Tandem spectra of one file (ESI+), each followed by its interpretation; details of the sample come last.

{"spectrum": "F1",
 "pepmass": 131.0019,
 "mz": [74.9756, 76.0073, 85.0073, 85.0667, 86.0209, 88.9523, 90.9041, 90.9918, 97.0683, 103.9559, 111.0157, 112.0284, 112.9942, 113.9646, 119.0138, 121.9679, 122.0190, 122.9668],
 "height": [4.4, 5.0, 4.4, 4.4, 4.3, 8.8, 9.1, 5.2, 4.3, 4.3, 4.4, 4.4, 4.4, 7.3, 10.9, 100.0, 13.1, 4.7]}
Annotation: Likely inorganic or metal-containing ion. This scan alone may not settle the call. Retention 5.9 min.

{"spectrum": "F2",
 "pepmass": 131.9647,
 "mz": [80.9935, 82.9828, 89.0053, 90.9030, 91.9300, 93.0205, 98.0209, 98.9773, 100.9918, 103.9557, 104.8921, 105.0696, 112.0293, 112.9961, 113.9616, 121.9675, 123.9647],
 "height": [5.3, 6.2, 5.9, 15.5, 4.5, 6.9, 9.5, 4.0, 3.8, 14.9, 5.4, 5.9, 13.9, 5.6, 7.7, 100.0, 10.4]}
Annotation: Likely inorganic or metal-containing ion. Retention 5.8 min.

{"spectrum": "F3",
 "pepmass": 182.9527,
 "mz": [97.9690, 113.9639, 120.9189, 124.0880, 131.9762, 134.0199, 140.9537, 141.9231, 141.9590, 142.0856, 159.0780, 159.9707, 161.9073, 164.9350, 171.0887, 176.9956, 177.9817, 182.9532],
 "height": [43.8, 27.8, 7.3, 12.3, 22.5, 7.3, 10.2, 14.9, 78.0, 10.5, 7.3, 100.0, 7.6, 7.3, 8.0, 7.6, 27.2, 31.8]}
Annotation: Likely inorganic or metal-containing ion. Retention 5.9 min.

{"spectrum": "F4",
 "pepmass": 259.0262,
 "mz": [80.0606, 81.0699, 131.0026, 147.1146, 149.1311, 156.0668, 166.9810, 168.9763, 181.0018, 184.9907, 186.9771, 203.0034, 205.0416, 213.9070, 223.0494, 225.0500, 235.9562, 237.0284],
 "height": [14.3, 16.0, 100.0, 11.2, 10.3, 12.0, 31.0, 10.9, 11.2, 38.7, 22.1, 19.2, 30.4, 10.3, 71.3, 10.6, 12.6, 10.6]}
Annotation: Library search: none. No confident formula. Retention 5.9 min.

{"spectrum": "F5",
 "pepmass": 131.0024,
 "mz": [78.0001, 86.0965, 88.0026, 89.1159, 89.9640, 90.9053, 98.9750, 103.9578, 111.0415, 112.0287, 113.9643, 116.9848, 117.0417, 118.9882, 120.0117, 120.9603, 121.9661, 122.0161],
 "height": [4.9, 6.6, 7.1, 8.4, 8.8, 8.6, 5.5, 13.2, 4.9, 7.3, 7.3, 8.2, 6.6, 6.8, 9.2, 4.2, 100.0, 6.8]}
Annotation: Likely inorganic or metal-containing ion. Retention 5.7 min.

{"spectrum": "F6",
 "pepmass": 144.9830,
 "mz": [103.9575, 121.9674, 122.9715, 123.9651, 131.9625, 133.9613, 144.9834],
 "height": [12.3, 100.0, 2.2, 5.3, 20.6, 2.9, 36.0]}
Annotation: Reads as chromium adduct ion (CrC2H7NO3+). This scan alone may not settle the call. Retention 5.8 min.

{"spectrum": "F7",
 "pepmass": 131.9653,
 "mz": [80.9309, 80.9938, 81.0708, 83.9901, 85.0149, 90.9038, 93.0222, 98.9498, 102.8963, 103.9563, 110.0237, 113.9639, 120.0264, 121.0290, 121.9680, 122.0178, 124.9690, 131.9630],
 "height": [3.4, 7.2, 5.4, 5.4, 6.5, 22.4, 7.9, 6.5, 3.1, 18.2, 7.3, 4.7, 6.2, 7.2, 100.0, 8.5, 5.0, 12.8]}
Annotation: Likely inorganic or metal-containing ion. Retention 5.7 min.

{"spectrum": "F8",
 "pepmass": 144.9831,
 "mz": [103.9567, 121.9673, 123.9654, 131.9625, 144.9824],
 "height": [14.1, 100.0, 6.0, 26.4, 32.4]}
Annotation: Reads as chromium adduct ion (CrC2H7NO3+). This scan alone may not settle the call. Retention 5.8 min.

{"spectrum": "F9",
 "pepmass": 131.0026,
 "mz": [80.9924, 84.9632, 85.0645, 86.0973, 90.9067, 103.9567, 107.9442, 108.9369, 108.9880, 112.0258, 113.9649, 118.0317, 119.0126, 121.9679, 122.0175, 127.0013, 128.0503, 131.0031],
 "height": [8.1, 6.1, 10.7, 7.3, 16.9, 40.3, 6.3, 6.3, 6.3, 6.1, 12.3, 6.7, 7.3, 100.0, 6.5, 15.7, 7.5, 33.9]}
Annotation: Likely inorganic or metal-containing ion. Retention 5.8 min.

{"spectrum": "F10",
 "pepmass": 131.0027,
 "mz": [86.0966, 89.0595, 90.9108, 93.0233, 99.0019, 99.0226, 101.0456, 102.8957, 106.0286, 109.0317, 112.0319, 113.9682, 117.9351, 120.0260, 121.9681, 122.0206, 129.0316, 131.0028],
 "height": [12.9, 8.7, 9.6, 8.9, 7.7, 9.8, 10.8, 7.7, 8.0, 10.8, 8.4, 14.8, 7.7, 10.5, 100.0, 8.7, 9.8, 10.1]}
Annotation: Likely inorganic or metal-containing ion. This scan alone may not settle the call. Retention 5.8 min.

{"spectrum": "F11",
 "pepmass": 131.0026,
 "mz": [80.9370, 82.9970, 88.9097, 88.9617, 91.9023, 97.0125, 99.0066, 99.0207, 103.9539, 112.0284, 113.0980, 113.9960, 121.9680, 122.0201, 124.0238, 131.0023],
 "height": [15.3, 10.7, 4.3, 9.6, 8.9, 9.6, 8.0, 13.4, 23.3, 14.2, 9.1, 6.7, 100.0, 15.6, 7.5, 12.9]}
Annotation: Likely inorganic or metal-containing ion. This scan alone may not settle the call. Retention 5.9 min.

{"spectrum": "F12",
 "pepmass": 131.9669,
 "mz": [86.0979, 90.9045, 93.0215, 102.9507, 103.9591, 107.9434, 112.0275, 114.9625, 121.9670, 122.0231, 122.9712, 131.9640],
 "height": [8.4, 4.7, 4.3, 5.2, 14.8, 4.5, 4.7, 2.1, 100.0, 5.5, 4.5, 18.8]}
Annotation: Likely inorganic or metal-containing ion. Retention 5.8 min.

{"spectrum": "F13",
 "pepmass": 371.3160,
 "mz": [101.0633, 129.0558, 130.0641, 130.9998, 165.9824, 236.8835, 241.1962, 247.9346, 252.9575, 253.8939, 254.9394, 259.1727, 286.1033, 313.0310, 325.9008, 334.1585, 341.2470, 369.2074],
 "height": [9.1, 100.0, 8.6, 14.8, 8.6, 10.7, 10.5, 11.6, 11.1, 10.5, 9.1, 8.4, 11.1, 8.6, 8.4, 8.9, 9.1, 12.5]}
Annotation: Best ion formula, uncertain: C22H43O4+. Retention 5.8 min.
Annotated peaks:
- 129.0558: C6H9O3+

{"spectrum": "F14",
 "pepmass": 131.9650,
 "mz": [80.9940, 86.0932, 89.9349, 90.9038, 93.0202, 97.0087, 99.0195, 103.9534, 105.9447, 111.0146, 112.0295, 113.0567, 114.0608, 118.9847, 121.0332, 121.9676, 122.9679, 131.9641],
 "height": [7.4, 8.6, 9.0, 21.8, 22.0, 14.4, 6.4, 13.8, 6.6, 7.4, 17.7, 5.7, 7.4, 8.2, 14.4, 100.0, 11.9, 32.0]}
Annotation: Likely inorganic or metal-containing ion. This scan alone may not settle the call. Retention 5.9 min.

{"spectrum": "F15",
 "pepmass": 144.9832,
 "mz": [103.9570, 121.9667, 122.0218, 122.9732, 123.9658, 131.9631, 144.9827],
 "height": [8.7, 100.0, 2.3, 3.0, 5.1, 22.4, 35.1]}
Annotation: Reads as chromium adduct ion (CrC2H7NO3+). This scan alone may not settle the call. Retention 5.7 min.

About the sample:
Sample origin: Mus musculus
Acquired on: maXis 4G
Dose: 10x dilution
Material: portal vein blood plasma
Extract: methanol
Setting: specific-pathogen-free
Title: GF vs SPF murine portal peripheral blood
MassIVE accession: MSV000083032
